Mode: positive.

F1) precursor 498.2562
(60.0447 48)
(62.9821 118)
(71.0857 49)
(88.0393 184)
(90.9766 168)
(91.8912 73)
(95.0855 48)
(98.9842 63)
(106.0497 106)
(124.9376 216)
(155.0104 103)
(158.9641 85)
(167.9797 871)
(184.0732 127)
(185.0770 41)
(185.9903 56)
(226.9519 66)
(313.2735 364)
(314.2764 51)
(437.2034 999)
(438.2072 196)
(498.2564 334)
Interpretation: Fragments with one fitting formula: 106.0497 C3H8NO3+, 88.0393 C3H6NO2+. tR 5.2 min.

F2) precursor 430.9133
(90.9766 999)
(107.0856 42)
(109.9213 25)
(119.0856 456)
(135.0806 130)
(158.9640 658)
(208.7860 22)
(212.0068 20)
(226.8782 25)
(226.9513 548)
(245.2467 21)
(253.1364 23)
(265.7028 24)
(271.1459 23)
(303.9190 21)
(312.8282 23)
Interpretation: Reads as salt cluster ion (C6H6O12Na7+). (p = 0.84). tR 7.1 min.

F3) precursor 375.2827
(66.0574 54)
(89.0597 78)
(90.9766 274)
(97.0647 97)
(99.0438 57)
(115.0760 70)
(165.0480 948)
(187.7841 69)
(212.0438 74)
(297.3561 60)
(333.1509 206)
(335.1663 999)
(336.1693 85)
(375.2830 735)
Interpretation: Fragments with one fitting formula: 99.0438 C5H7O2+, 97.0647 C6H9O+, 89.0597 C4H9O2+. tR 6.6 min.

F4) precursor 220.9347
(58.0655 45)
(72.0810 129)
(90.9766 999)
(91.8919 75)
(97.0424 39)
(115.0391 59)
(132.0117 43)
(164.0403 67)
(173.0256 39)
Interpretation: No confident match or formula. tR 2.6 min.

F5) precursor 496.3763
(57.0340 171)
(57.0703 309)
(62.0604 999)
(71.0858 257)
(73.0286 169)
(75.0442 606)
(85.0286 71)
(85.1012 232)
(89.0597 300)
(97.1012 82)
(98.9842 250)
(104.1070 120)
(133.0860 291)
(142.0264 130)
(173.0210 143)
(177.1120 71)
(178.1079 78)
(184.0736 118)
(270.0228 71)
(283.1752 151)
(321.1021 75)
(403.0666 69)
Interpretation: Likely formula C25H54NO6P ([M+H]+, ion C25H55NO6P+). Likely class: Glycerophospholipids. (p = 0.93). tR 6.5 min.
Peaks: 184.0736 = C5H15NO4P+; 173.0210 = C3H10O6P+; 142.0264 = C2H9NO4P+; 104.1070 = C5H14NO+; 98.9842 = H4O4P+; 97.1012 = C7H13+; 85.1012 = C6H13+; 85.0286 = C4H5O2+; 75.0442 = C3H7O2+; 73.0286 = C3H5O2+; 71.0858 = C5H11+; 62.0604 = C2H8NO+; 57.0703 = C4H9+; 57.0340 = C3H5O+

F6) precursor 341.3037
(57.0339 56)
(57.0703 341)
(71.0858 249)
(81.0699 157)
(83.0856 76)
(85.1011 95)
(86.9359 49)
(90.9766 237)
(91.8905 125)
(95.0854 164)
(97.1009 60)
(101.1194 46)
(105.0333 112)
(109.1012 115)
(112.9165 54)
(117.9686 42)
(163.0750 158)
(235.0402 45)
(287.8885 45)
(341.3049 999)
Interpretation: Tentative composition C21H41O3+. A better scan would help confirm this. (p = 0.73). tR 5.9 min.
Peaks: 341.3049 = C21H41O3+ (precursor); 109.1012 = C8H13+; 97.1009 = C7H13+; 95.0854 = C7H11+; 85.1011 = C6H13+; 83.0856 = C6H11+; 81.0699 = C6H9+; 71.0858 = C5H11+; 57.0703 = C4H9+; 57.0339 = C3H5O+

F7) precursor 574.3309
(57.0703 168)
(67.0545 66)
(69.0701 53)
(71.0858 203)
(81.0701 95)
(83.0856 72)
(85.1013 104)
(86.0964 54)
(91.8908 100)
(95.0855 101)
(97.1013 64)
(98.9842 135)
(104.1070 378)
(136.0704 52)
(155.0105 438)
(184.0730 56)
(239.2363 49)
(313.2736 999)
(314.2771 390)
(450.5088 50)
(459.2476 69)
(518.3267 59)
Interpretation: Fragments with one fitting formula: 104.1070 C5H14NO+, 97.1013 C7H13+, 95.0855 C7H11+, 86.0964 C5H12N+, 85.1013 C6H13+, 83.0856 C6H11+, 81.0701 C6H9+, 71.0858 C5H11+, 69.0701 C5H9+, 67.0545 C5H7+, 57.0703 C4H9+. Possible markers: 104.1070 (choline). tR 5.3 min.

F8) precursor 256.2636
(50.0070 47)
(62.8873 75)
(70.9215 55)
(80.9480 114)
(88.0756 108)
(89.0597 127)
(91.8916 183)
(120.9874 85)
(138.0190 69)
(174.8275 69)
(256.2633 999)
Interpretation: Likely formula C16H33NO ([M+H]+, ion C16H34NO+). tR 6.5 min.

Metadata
Source: Mus sp.
Instrument: Q Exactive
Preparation in this study: GI contents extracted with 200 ul 95% EtOH, lyophilized by centrifugal concentration, resuspended in 50% MeOH with 1 uM sulfadimethoxine; Thermo Q Exactive LC-MS.
Material: small intestine lumen contents
Data set: Mice GI lumen contents
Repository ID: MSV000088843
